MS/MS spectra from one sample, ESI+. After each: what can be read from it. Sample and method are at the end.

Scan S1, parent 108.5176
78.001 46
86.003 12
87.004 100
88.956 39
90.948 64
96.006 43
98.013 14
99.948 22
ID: Reads as inorganic or metal-containing ion. This scan alone may not settle the call. Estimated probability 0.77. RT 600 s.

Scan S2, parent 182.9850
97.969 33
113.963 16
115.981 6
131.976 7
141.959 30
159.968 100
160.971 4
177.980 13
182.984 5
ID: Reads as inorganic or metal-containing ion. Estimated probability 0.80. RT 600 s.

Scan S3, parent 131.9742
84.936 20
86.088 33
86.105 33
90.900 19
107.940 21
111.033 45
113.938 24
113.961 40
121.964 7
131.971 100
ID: Reads as inorganic or metal-containing ion. This scan alone may not settle the call. Estimated probability 0.71. RT 600 s.

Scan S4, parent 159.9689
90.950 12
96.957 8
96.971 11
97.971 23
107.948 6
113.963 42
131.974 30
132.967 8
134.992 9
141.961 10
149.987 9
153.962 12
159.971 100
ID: Losses from the precursor: CO to 131.974, CH2O2 to 113.963. Formula: undetermined. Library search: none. RT 600 s.

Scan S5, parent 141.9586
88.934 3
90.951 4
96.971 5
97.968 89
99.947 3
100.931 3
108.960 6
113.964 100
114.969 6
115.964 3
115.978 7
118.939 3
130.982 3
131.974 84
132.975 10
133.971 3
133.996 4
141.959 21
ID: Reads as inorganic or metal-containing ion. Estimated probability 0.80. RT 600 s.

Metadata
MS platform: maXis
Run type: blank
Project: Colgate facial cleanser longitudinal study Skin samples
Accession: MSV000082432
